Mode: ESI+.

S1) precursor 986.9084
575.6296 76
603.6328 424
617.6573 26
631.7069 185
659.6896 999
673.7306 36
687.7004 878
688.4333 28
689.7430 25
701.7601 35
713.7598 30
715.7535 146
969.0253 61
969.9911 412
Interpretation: The ion is C63H120NO6+. A better scan would help confirm this. Confidence 0.95. Elutes at 1818 s.
Fragment ions: m/z 687.7004 C47H91O2+ | m/z 631.7069 C45H91+

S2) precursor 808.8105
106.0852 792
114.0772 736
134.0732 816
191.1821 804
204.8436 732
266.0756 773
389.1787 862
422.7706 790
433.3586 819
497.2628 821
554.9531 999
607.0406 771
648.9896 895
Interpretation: Tentative composition C52H106NO4+. A better scan would help confirm this. Elutes at 1822 s.

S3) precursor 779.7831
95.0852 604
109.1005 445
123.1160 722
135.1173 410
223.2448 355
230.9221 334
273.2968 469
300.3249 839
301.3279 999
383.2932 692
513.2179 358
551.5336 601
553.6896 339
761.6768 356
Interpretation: Tentative composition C51H103O4+. A better scan would help confirm this. Elutes at 1825 s.

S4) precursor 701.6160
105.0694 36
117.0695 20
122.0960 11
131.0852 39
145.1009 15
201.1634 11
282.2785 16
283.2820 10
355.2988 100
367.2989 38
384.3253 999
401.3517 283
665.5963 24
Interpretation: Tentatively CCCCCCC(O)CCCCCCCCCCC(=O)NCc1cccc(CNC(=O)CCCCCCCCCCC(O)CCCCCC)c1 or a related isomer (C44H80N2O4, [M+H]+). Confidence 0.53. Elutes at 1818 s.
Candidates for C44H80N2O4 [M+H]+, with the chance of each: CCCCCCC(O)CCCCCCCCCCC(=O)NCc1cccc(CNC(=O)CCCCCCCCCCC(O)CCCCCC)c1: 0.53 | something else: 0.47
Fragment ions: m/z 401.3517 C26H45N2O+ | m/z 384.3253 C26H42NO+ | m/z 355.2988 C25H39O+

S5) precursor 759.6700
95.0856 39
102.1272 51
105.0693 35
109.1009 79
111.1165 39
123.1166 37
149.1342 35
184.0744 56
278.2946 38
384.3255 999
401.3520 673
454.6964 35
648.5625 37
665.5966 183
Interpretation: By mass alone: 109.1009 C8H13+, 102.1272 C6H16N+. No confident formula. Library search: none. Elutes at 1819 s.

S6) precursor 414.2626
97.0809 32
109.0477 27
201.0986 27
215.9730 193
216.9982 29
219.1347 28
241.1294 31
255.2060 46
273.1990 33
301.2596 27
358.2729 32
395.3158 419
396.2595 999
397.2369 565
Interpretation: Tentative composition C25H36NO4+. Elutes at 1817 s.

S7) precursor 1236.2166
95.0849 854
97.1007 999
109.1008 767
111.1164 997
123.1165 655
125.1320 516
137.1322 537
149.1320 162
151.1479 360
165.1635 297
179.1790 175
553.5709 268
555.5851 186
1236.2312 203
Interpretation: By mass alone: 165.1635 C12H21+, 151.1479 C11H19+, 149.1320 C11H17+, 137.1322 C10H17+, 125.1320 C9H17+, 123.1165 C9H15+, 111.1164 C8H15+, 109.1008 C8H13+, 97.1007 C7H13+, 95.0849 C7H11+. No confident formula. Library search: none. Elutes at 1822 s.

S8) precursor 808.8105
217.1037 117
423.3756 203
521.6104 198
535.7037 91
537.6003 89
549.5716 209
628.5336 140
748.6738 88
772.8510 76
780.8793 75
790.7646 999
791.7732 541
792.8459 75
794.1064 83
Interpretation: Tentative composition C52H106NO4+. A better scan would help confirm this. Elutes at 1822 s.

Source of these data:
Source given for the study: soil microbial community
Instrument: LTQ Orbitrap Velos Pro
Treatment: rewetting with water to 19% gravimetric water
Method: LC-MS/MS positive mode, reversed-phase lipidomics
Material: arid grassland soil
Time: 30 min after wet-up
Study: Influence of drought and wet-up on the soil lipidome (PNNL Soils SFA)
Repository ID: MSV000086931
